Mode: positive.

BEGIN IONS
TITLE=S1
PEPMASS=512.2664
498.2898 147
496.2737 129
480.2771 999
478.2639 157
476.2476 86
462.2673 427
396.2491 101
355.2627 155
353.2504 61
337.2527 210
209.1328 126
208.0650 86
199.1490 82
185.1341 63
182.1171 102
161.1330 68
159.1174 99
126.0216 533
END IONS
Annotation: Tentative composition C26H42NO7S+. This scan alone may not settle the call. RT = 234 s

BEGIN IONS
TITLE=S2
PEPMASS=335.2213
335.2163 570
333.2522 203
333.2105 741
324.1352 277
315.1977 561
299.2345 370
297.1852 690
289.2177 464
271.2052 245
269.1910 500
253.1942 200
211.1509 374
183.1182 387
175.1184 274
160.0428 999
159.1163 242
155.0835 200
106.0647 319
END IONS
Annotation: Mass differences fit CH2O2 + H2O to 271.2052. By mass alone: 159.1163 C12H15+, 106.0647 C7H8N+. Formula: undetermined. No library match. RT = 245 s

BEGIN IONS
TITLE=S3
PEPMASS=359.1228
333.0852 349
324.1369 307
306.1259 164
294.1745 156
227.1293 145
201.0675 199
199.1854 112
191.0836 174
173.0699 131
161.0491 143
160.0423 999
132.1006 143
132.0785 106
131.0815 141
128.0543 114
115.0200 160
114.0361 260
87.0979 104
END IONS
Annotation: Formula: undetermined. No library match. RT = 243 s

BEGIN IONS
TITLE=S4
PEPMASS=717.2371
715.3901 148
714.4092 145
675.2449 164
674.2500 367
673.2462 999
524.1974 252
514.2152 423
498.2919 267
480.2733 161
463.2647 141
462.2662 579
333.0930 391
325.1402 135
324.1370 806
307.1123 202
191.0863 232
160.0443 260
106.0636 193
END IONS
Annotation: Tentative composition C32H41N6O9S2+. This scan alone may not settle the call. Estimated probability 0.82. RT = 213 s.
Peaks: 673.2462 = C31H41N6O7S2+ (loss of CO2); 191.0863 = C15H11+
Possible structures for C32H40N6O9S2 [M+H]+ (probability): 0.27 CC1(C)SC(CN(C(=O)O)C(=O)C(NC(=O)C(NC(=O)C(N)c2ccccc2)C2NC(C(=O)O)C(C)(C)S2)c2ccccc2)NC1C(=O)O; 0.06 CC1(C)SC(C(NC(=O)C(NC(=O)C(NC(=O)C(N)c2ccccc2)C2NC(C(=O)O)C(C)(C)S2)c2ccccc2)C(=O)O)NC1C(=O)O; 0.67 something else

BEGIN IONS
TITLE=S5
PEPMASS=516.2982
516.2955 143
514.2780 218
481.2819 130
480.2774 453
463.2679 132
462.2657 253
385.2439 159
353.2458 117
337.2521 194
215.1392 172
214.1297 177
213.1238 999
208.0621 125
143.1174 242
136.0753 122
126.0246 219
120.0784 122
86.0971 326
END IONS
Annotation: Tentative composition C26H46NO7S+. RT = 221 s

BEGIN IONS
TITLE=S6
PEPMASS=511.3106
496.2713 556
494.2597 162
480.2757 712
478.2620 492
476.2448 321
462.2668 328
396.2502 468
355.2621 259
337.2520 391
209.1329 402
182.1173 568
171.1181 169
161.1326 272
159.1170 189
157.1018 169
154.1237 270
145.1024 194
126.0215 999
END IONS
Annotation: Likely formula C25H42N4O7 ([M+H]+, ion C25H43N4O7+). Class: Polypeptides. This scan alone may not settle the call. Estimated probability 0.81. RT = 235 s.
Peaks: 396.2502 = C20H34N3O5+ (loss of C5H9NO2); 209.1329 = C16H17+; 182.1173 = C10H16NO2+; 161.1326 = C12H17+; 159.1170 = C12H15+; 157.1018 = C12H13+; 154.1237 = C9H16NO+

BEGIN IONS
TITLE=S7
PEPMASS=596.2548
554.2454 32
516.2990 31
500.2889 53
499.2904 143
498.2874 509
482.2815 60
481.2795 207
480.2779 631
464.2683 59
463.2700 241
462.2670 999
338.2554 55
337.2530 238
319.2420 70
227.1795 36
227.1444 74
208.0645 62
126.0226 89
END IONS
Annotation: Tentatively 3-Sulfocholyltaurine, CC(CCC(=O)NCCS(=O)(=O)O)C1CCC2C3C(O)CC4CC(OS(=O)(=O)O)CCC4(C)C3CC(O)C12C or a related isomer (C26H45NO10S2, [M+H]+). Class: Steroids and steroid derivatives. Estimated probability 0.52. RT = 239 s.
Peaks: 498.2874 = C26H44NO6S+ (loss of H2O4S); 464.2683 = C22H42NO7S+ (loss of C4H4O3S); 462.2670 = C22H40NO9+ (loss of C4H6OS2); 337.2530 = C24H33O+; 319.2420 = C24H31+; 227.1444 = C16H19O+; 208.0645 = C7H14NO4S+; 126.0226 = C2H8NO3S+
Possible structures for C26H45NO10S2 [M+H]+ (probability): 0.32 3-Sulfocholyltaurine, CC(CCC(=O)NCCS(=O)(=O)O)C1CCC2C3C(O)CC4CC(OS(=O)(=O)O)CCC4(C)C3CC(O)C12C; 0.07 CC(CCC(=O)NCCS(=O)(=O)O)C1CCC2C3C(OS(=O)(=O)O)CC4CC(O)CCC4(C)C3CC(O)C12C; 0.03 CC(CCC(=O)NCCS(=O)(=O)O)C1CCC2C3C(OS(=O)(=O)O)C(O)C4CC(O)CCC4(C)C3CCC12C; 0.58 something else

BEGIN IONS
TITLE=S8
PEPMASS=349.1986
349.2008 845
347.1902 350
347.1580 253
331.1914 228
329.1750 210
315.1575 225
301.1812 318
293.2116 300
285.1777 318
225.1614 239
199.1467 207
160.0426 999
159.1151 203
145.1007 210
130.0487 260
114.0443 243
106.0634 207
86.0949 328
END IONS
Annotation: By mass alone: 145.1007 C11H13+. Formula: undetermined. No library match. RT = 217 s

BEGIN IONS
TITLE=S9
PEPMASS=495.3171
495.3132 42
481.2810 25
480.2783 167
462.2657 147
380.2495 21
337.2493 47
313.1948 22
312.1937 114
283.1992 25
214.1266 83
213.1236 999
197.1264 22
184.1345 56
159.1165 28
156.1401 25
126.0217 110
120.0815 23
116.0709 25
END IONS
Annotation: Tentative composition C25H43N4O6+. Estimated probability 0.62. RT = 237 s.
Peaks: 495.3132 = C25H43N4O6+ (precursor); 337.2493 = C19H33N2O3+ (loss of C6H10N2O3); 213.1236 = C10H17N2O3+

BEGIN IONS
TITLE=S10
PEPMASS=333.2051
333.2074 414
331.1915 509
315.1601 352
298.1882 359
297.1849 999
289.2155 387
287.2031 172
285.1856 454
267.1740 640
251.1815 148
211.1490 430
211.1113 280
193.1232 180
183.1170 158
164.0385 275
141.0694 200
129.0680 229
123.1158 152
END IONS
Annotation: Composition C20H29O4+; not identified further. RT = 242 s

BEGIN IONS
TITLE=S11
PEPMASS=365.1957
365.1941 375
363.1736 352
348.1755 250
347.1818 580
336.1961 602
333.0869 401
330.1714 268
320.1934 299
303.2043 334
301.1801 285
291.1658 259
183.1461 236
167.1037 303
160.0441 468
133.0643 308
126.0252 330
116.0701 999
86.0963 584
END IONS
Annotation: Mass differences fit CH2O2 + H2O to 301.1801. By mass alone: 116.0701 C5H10NO2+, 86.0963 C5H12N+. Commonly read as 86.0963 (leucine or isoleucine immonium), though other structures fit. Formula: undetermined. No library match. RT = 221 s

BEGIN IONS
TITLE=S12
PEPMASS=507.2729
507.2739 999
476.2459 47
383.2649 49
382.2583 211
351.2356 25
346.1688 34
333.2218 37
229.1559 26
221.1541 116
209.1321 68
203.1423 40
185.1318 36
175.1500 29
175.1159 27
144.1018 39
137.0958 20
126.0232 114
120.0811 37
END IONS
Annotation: Tentative composition C23H43N2O8S+. Estimated probability 0.54. RT = 227 s.
Peaks: 507.2739 = C23H43N2O8S+ (precursor); 383.2649 = C18H39O8+ (loss of C5H4N2S); 382.2583 = C21H36NO5+ (loss of C2H7NO3S); 346.1688 = C16H28NO5S+ (loss of C7H15NO3); 333.2218 = C16H33N2O3S+ (loss of C7H10O5); 229.1559 = C11H21N2O3+; 221.1541 = C14H21O2+; 203.1423 = C14H19O+; 185.1318 = C14H17+; 175.1159 = C9H19OS+; 144.1018 = C7H14NO2+; 137.0958 = C9H13O+; 120.0811 = C8H10N+
Possible structures for C23H42N2O8S [M+H]+ (probability): 0.19 C[N+](C)(C)CC(CC(=O)[O-])OC(=O)CCCCCCCC=CCCCC(=O)NCCS(=O)(=O)O (in silico); 0.81 something else

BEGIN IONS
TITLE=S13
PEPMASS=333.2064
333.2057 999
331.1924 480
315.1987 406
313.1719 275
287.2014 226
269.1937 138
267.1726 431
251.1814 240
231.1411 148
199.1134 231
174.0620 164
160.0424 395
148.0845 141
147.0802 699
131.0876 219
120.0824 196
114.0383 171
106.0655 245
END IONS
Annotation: Mass differences fit CH2O2 to 287.2014. By mass alone: 106.0655 C7H8N+. Formula: undetermined. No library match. RT = 219 s

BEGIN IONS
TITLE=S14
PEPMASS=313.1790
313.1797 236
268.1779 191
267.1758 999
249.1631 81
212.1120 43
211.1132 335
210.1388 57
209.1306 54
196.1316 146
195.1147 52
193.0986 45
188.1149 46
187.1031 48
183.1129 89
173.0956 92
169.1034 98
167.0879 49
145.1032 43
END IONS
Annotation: Composition C20H25O3+; not identified further. This scan alone may not settle the call. Estimated probability 0.94. RT = 236 s.
Peaks: 313.1797 = C20H25O3+ (precursor); 267.1758 = C19H23O+ (loss of CH2O2); 249.1631 = C19H21+ (loss of CH2O2 + H2O); 211.1132 = C15H15O+ (loss of C5H10O2); 173.0956 = C12H13O+ (loss of C8H12O2)

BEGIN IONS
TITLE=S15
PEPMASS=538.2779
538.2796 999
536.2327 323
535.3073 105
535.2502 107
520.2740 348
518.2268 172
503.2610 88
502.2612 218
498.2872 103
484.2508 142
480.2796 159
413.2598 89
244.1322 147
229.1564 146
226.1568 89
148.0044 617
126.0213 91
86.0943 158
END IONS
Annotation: Tentative composition C26H45NNaO7S+. Class: Steroids and steroid derivatives. Estimated probability 0.60. RT = 231 s.
Peaks: 538.2796 = C26H45NNaO7S+ (precursor); 480.2796 = C26H42NO5S+ (loss of H3NaO2); 229.1564 = C14H22NaO+; 226.1568 = C14H21NNa+; 148.0044 = C2H7NNaO3S+; 126.0213 = C2H8NO3S+

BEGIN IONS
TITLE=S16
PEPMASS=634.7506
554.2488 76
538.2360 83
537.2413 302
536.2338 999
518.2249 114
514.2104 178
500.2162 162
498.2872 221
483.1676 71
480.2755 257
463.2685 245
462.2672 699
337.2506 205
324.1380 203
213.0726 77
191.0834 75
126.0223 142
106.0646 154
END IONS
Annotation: By mass alone: 106.0646 C7H8N+. Formula: undetermined. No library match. RT = 217 s

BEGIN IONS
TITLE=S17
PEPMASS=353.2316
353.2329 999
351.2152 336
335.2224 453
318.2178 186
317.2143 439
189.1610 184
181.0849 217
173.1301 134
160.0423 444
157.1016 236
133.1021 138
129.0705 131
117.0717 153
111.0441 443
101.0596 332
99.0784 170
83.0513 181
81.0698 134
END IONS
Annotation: Composition C20H33O5+; not identified further. RT = 242 s

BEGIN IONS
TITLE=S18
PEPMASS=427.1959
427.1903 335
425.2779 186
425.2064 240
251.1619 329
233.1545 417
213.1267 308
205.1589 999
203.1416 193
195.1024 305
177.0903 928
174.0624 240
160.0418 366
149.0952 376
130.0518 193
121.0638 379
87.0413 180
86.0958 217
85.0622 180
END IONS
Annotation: By mass alone: 86.0958 C5H12N+. Commonly read as 86.0958 (leucine or isoleucine immonium), though other structures fit. Formula: undetermined. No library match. RT = 240 s

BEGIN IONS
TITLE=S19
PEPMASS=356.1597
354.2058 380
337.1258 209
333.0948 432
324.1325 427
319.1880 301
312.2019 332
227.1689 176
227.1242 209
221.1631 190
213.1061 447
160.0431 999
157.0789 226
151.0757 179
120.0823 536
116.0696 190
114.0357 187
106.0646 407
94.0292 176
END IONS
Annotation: Mass differences fit CH4O to 324.1325. By mass alone: 116.0696 C5H10NO2+, 106.0646 C7H8N+, 94.0292 C5H4NO+. Formula: undetermined. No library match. RT = 236 s

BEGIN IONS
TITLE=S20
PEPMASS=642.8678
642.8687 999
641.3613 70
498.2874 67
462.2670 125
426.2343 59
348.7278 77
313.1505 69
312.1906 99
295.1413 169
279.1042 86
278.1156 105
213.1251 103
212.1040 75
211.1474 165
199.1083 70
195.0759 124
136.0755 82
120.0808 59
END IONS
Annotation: By mass alone: 120.0808 C8H10N+. Commonly read as 120.0808 (phenylalanine immonium), though other structures fit. Formula: undetermined. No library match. RT = 218 s

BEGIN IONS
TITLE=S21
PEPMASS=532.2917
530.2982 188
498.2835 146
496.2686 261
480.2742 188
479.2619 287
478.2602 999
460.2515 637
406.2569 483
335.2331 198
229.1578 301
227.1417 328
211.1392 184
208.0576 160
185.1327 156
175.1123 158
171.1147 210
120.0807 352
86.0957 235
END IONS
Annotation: Tentative composition C26H46NO8S+. Class: Steroids and steroid derivatives. Estimated probability 0.81. RT = 240 s.
Peaks: 478.2602 = C26H40NO5S+ (loss of 3 H2O); 460.2515 = C26H38NO4S+ (loss of H8O4); 406.2569 = C23H36NO5+ (loss of C3H10O3S); 229.1578 = C16H21O+; 227.1417 = C16H19O+; 185.1327 = C14H17+; 175.1123 = C12H15O+; 120.0807 = C8H10N+; 86.0957 = C5H12N+
Possible structures for C26H45NO8S [M+H]+ (probability): 0.07 CC(CCC(=O)NCCS(=O)(=O)O)C1CCC2C3C(O)CC4C(O)C(O)CCC4(C)C3CC(O)C12C; 0.05 CC(CCC(=O)NCCS(=O)(=O)O)C1CCC2(O)C3C(O)CC4CC(O)CC(O)C4(C)C3CCC12C; 0.03 CC(CCC(=O)NCCS(=O)(=O)O)C1CCC2C3C(O)C(O)C4CC(O)CCC4(C)C3CC(O)C12C (in silico); 0.85 something else

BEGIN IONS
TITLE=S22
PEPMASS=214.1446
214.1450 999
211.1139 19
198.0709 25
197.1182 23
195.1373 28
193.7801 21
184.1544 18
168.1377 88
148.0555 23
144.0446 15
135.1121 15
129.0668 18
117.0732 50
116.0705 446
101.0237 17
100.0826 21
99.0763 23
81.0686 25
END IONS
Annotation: Likely formula C11H19NO3 ([M+H]+, ion C11H20NO3+). Class: Carboxylic acids and derivatives. This scan alone may not settle the call. Estimated probability 0.93. RT = 215 s.
Peaks: 214.1450 = C11H20NO3+ (precursor); 197.1182 = C11H17O3+ (loss of NH3); 168.1377 = C10H18NO+ (loss of CH2O2); 116.0705 = C5H10NO2+ (loss of C6H10O)
Possible structures for C11H19NO3 [M+H]+ (probability): 0.09 1-(4-methylpentanoyl)pyrrolidine-2-carboxylic acid, CC(C)CCC(=O)N1CCCC1C(=O)O (in silico); 0.03 1-hexanoylpyrrolidine-2-carboxylic acid, CCCCCC(=O)N1CCCC1C(=O)O; 0.88 something else

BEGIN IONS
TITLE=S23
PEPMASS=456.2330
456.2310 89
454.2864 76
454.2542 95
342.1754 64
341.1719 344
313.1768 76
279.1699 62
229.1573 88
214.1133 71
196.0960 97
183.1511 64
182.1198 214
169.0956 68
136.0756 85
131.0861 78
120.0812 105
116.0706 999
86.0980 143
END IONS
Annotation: By mass alone: 131.0861 C10H11+, 120.0812 C8H10N+, 116.0706 C5H10NO2+. Formula: undetermined. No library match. RT = 212 s

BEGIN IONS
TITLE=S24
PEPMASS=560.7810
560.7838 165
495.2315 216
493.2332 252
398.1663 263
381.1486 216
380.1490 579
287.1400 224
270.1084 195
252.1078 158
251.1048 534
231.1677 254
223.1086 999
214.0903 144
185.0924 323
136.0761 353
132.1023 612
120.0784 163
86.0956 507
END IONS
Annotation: By mass alone: 136.0761 C8H10NO+, 132.1023 C6H14NO2+, 86.0956 C5H12N+. Commonly read as 136.0761 (tyrosine immonium), 86.0956 (leucine or isoleucine immonium), though other structures fit. Formula: undetermined. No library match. RT = 216 s

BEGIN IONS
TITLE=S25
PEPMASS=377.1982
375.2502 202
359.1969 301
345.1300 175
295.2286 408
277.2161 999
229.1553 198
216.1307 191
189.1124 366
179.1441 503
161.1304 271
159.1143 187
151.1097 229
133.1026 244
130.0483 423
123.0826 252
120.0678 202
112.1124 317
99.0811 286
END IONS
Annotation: Tentative composition C21H29O6+. The call may need more than this one scan. Much of the strong signal is not assigned to this ion. RT = 232 s

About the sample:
Sample origin: Mus musculus
Instrument: maXis
Preparation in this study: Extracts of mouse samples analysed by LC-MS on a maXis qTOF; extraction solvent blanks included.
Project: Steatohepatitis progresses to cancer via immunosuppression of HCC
Tags: HCC, NAFLD, NASH
